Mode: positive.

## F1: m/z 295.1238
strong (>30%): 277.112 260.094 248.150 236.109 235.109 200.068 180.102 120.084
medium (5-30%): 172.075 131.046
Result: Neutral losses: H2O to 277.112. Formula: undetermined. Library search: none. Observed at 2.5 min.

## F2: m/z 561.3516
strong (>30%): 544.334 [C24H50NO12+] 453.256 394.245 351.218 350.217 306.191 [C14H28NO6+] 262.164 [C12H24NO5+]
medium (5-30%): 248.118 183.113 [C9H15N2O2+] 174.113 [C8H16NO3+]
Result: Ion formula probably C24H53N2O12+. This scan alone may not settle the call. Observed at 2.8 min.

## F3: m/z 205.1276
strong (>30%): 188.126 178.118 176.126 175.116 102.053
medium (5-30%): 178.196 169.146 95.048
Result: Neutral losses: HCN to 178.118, CH2O to 175.116. Formula: undetermined. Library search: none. Observed at 3.3 min.

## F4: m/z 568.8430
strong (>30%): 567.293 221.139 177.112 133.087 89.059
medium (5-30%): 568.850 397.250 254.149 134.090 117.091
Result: Low-mass fragments fit 89.059 C4H9O2+. Commonly read as 89.059 (polyethylene glycol unit), though other structures fit. Formula: undetermined. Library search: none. Observed at 3.5 min.

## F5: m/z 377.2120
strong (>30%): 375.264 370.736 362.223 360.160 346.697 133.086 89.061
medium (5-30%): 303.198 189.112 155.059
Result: Ion formula probably C18H33O8+. This scan alone may not settle the call. Much of the strong signal is not assigned to this ion. Observed at 3.2 min.

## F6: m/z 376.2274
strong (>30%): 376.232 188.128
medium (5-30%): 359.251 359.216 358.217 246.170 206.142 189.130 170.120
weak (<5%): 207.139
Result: Neutral losses: H2O to 358.217. Tentative formulas, best first: C17H34N3O4S+ (73% of fragment height). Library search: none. Observed at 3.7 min.

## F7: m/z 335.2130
strong (>30%): 205.156 [C9H21N2O3+] 187.143 [C9H19N2O2+] 75.091 [C3H11N2+]
medium (5-30%): 318.206 317.205 [C15H29N2O5+] 206.156 [C13H20NO+] 188.129 [C9H18NO3+]
weak (<5%): 318.163 192.052 [C6H10NO6+] 131.070 [C6H11O3+]
Result: C15H31N2O6+; most likely C15H30N2O6 as [M+H]+. No structure assigned. Observed at 2.3 min.
Structure candidates for C15H30N2O6 [M+H]+, most likely first: CC(C)(CO)C(O)C(=O)NCCCNC(=O)C(O)C(C)(C)CO, p=34% | CC(C)(CO)CC(=O)NCC(O)CNC(=O)C(O)C(C)(C)CO, p=10% | other, p=56%

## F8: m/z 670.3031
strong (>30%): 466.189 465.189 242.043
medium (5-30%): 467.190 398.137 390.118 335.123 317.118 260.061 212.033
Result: Tentative formulas, best first: C39H44NO9+ (92% of fragment height). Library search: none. Observed at 1.0 min.

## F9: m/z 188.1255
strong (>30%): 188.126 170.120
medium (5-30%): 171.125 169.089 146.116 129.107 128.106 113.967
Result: Ion formula probably C9H18NO3+. Another ion of the same compound would help confirm this. Observed at 2.8 min.

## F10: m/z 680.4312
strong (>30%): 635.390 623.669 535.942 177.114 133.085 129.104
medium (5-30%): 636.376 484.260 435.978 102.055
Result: Low-mass fragments fit 102.055 C4H8NO2+. Formula: undetermined. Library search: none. Observed at 3.0 min.

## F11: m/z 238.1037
strong (>30%): 192.103 [C11H14NO2+] 120.081 [C8H10N+]
medium (5-30%): 193.109 166.087 [C9H12NO2+]
weak (<5%): 220.099 [C12H14NO3+] 121.084
Result: [M+H]+ of C12H15NO4; a weak lead is N-lactoyl-phenylalanine, CC(O)C(=O)NC(Cc1ccccc1)C(=O)O or something close to it. Observed at 2.8 min.
Structure candidates for C12H15NO4 [M+H]+, most likely first: N-lactoyl-phenylalanine, CC(O)C(=O)NC(Cc1ccccc1)C(=O)O, p=21% | other, p=79%

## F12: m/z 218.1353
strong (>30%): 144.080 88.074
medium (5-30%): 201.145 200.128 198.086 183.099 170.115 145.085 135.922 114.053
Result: Neutral losses: H2O + NH3 to 183.099. Low-mass fragments fit 88.074 C4H10NO+. Formula: undetermined. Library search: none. Observed at 2.0 min.

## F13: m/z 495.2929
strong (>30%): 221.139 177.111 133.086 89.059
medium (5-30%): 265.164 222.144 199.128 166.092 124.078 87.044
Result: Low-mass fragments fit 89.059 C4H9O2+, 87.044 C4H7O2+. Commonly read as 89.059 (polyethylene glycol unit), though other structures fit. Formula: undetermined. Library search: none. Observed at 3.8 min.

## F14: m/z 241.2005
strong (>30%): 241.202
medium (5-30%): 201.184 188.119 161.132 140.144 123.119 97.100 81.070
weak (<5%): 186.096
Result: Low-mass fragments fit 140.144 C9H18N+. Formula: undetermined. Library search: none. Observed at 3.5 min.

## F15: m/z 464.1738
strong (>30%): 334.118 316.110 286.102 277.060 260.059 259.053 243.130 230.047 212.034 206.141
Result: Formula: undetermined. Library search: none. Observed at 0.8 min.

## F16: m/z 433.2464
strong (>30%): 228.118 [C9H19NNaO4+]
medium (5-30%): 431.214 426.859 394.218 292.093 262.097 242.118 175.068 [C4H12N2NaO4+] 145.042 129.050 [C4H10NaO3+]
Result: Ion formula probably C18H38N2NaO8+. Another ion of the same compound would help confirm this. Observed at 2.0 min.

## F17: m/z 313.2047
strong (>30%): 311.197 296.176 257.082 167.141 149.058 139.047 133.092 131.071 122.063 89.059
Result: Neutral losses: NH3 to 296.176. Low-mass fragments fit 89.059 C4H9O2+. Commonly read as 89.059 (polyethylene glycol unit), though other structures fit. Formula: undetermined. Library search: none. Observed at 3.0 min.

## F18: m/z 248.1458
strong (>30%): 248.149 [C11H22NO5+ (precursor)] 188.128 [C9H18NO3+]
medium (5-30%): 206.138 [C9H20NO4+] 189.133
weak (<5%): 230.159 212.128 183.152 171.130 170.118 [C9H16NO2+] 118.087
Result: C11H22NO5+; most likely C11H21NO5 as [M+H]+. No structure assigned. Observed at 2.4 min.

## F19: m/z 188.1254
strong (>30%): 188.129 [C9H18NO3+ (precursor)]
medium (5-30%): 171.121 170.118 [C9H16NO2+] 102.056 [C4H8NO2+]
weak (<5%): 171.087 170.144 170.095 142.120 126.091 [C7H12NO+] 95.049 [C6H7O+]
Result: C9H18NO3+; most likely C9H17NO3 as [M+H]+. No structure assigned. Observed at 0.9 min.

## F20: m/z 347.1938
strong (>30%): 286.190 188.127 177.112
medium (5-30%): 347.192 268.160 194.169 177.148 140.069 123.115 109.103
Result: Low-mass fragments fit 109.103 C8H13+. Formula: undetermined. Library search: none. Observed at 3.1 min.

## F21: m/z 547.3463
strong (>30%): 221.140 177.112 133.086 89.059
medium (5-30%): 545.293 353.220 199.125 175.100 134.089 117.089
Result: Low-mass fragments fit 89.059 C4H9O2+. Commonly read as 89.059 (polyethylene glycol unit), though other structures fit. Formula: undetermined. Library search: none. Observed at 3.5 min.

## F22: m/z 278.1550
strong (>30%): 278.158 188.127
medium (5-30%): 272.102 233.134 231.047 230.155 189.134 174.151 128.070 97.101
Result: Neutral losses: CH3NO to 233.134. Low-mass fragments fit 97.101 C7H13+. Formula: undetermined. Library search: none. Observed at 2.2 min.

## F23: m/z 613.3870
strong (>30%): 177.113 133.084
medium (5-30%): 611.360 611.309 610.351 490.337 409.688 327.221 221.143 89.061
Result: Low-mass fragments fit 89.061 C4H9O2+. Commonly read as 89.061 (polyethylene glycol unit), though other structures fit. Formula: undetermined. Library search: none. Observed at 3.6 min.

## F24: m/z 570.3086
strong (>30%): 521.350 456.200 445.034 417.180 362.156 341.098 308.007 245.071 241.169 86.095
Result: Low-mass fragments fit 86.095 C5H12N+. Commonly read as 86.095 (leucine or isoleucine immonium), though other structures fit. Formula: undetermined. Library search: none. Observed at 2.9 min.

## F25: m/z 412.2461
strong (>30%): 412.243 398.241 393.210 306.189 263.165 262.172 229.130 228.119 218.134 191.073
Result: Formula: undetermined. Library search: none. Observed at 2.5 min.

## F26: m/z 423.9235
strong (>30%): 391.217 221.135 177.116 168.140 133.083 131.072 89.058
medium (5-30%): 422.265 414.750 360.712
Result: Low-mass fragments fit 168.140 C10H18NO+, 89.058 C4H9O2+. Commonly read as 89.058 (polyethylene glycol unit), though other structures fit. Formula: undetermined. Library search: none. Observed at 3.7 min.

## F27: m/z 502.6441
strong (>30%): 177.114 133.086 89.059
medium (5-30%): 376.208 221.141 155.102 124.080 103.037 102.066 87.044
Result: Low-mass fragments fit 89.059 C4H9O2+, 87.044 C4H7O2+. Commonly read as 89.059 (polyethylene glycol unit), though other structures fit. Formula: undetermined. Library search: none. Observed at 3.8 min.

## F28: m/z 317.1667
strong (>30%): 299.163 188.128 [C9H18NO3+] 187.109 [C8H15N2O3+] 159.112 [C7H15N2O2+]
medium (5-30%): 301.224 300.160 216.113 214.088 [C13H12NO2+] 173.130 [C8H17N2O2+] 170.115
Result: Ion formula probably C14H25N2O6+. This scan alone may not settle the call. Observed at 2.3 min.

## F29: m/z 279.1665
strong (>30%): 279.167 [C15H23N2O3+ (precursor)] 120.082 [C8H10N+]
medium (5-30%): 277.167 234.136 232.113 132.107 121.082 120.106 104.060 86.096 [C5H12N+]
Result: [M+H]+ of C15H22N2O3; a weak lead is H-Ile-Phe, CCC(C)C(N)C(=O)NC(Cc1ccccc1)C(=O)O or something close to it. This scan alone may not settle the call. Observed at 2.7 min.
Structure candidates for C15H22N2O3 [M+H]+, most likely first: H-Ile-Phe, CCC(C)C(N)C(=O)NC(Cc1ccccc1)C(=O)O, p=26% | H-Leu-Phe-OH, CC(C)CC(N)C(=O)NC(Cc1ccccc1)C(=O)O, p=16% | other, p=58%

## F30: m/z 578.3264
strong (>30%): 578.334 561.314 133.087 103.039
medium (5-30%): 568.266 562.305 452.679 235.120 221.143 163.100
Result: Formula: undetermined. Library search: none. Observed at 2.9 min.

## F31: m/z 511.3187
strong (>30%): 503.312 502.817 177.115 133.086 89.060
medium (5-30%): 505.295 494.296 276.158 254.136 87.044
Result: Neutral losses: NH3 to 494.296. Low-mass fragments fit 89.060 C4H9O2+, 87.044 C4H7O2+. Commonly read as 89.060 (polyethylene glycol unit), though other structures fit. Formula: undetermined. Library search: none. Observed at 3.5 min.

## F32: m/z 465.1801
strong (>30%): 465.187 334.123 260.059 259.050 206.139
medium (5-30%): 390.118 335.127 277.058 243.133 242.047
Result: Tentative formulas, best first: C21H29N4O6S+ (100% of fragment height). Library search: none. Observed at 0.9 min.

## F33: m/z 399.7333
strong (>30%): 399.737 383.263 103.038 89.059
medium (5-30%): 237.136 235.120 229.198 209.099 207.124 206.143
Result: Low-mass fragments fit 103.038 C4H7O3+, 89.059 C4H9O2+. Commonly read as 89.059 (polyethylene glycol unit), though other structures fit. Formula: undetermined. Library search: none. Observed at 3.3 min.

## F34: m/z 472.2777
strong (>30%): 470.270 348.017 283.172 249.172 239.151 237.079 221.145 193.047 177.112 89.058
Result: Ion formula probably C20H42NO11+. This scan alone may not settle the call. Observed at 3.4 min.

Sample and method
Organism or sample type: Homo sapiens
MS platform: maXis
Preparation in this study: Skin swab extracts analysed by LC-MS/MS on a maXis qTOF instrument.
Material: skin swab extract
Study: skin swabs
MassIVE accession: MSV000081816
